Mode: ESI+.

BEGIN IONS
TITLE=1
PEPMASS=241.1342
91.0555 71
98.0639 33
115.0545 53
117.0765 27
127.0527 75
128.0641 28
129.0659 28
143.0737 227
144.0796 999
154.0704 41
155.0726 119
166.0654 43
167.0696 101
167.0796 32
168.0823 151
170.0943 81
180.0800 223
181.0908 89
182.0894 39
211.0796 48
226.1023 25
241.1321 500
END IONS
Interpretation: Candidate ion formulas, none certain: C15H17N2O+ 0.69. The first would be C15H16N2O as [M+H]+. Under C15H17N2O+: main product ions: 180.0800 C13H10N+, 166.0654 C12H8N+, 144.0796 C10H10N+, 115.0545 C9H7+, 91.0555 C7H7+. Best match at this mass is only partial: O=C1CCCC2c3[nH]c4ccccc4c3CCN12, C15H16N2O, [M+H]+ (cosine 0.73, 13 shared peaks). RT 18.3 min.

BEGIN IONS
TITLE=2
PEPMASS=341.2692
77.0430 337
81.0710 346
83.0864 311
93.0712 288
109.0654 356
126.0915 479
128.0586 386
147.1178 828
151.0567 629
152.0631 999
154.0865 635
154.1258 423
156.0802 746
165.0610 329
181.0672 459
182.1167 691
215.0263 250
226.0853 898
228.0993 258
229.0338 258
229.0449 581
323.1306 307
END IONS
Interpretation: Tentative composition C20H37O4+. RT 18.3 min.

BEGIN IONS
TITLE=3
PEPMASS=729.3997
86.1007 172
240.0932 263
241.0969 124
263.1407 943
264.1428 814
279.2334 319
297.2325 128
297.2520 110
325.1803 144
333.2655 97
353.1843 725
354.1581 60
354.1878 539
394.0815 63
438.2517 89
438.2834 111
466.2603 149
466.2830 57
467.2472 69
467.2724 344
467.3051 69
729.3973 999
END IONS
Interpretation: Likely formula C36H53N7O9 ([M+H]+, ion C36H54N7O9+). Likely class: Polypeptides. What was isolated is the M+1 isotope of that ion. (p = 0.85). RT 18.3 min.

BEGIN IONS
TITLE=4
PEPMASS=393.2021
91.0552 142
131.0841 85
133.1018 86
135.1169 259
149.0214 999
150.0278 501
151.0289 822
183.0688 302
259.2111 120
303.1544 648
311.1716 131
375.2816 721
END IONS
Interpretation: Low-mass fragments fit 135.1169 C10H15+, 133.1018 C10H13+, 91.0552 C7H7+. No formula scored well. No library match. RT 18.4 min.

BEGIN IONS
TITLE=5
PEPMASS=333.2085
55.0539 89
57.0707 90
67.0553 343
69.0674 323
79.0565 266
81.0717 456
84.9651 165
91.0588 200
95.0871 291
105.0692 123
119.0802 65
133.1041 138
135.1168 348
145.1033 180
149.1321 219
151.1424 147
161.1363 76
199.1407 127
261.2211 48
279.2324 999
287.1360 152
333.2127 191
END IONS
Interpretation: Tentative composition C20H29O4+. A better scan would help confirm this. Much of the strong signal is not assigned to this ion. RT 18.4 min.

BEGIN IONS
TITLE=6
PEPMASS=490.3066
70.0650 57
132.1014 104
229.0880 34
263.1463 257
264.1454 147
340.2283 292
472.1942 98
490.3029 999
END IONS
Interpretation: Tentative composition C26H41N4O5+. What was isolated is the M+1 isotope of that ion. (p = 0.59). RT 18.4 min.

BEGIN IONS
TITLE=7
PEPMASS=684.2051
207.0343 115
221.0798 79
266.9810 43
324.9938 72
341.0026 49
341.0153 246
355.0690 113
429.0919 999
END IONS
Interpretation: Likely siloxane background ion. (p = 0.95). RT 18.4 min.

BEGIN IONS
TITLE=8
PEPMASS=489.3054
70.0695 202
72.0846 25
86.1026 55
199.1769 93
200.1238 166
227.1814 44
263.1374 999 C14H19N2O3+
339.1990 54
339.2178 135
341.1974 109 C19H25N4O2+
357.2201 139
358.1195 56
399.2305 29
399.2503 88
471.2410 128
489.3075 631 precursor
END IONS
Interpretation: Likely formula C26H40N4O5 ([M+H]+, ion C26H41N4O5+). Likely class: Polypeptides. A better scan would help confirm this. (p = 0.92). RT 18.4 min.
Candidates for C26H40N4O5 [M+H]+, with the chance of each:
- 7% CCC(C)C(NC(=O)C(N)CC(C)C)C(=O)N1CCCC1C(=O)NC(Cc1ccccc1)C(=O)O (in silico)
- 4% CC(C)CC(N)C(=O)NC(CC(C)C)C(=O)N1CCCC1C(=O)NC(Cc1ccccc1)C(=O)O (in silico)
- 4% CCC(C)C(N)C(=O)NC(C(=O)N1CCCC1C(=O)NC(Cc1ccccc1)C(=O)O)C(C)CC (in silico)
- 85% other

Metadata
Source given for the study: vinegar
Mass spectrometer: Agilent 5977B,  TripleTOF5600
Material: commercial vinegar
Study: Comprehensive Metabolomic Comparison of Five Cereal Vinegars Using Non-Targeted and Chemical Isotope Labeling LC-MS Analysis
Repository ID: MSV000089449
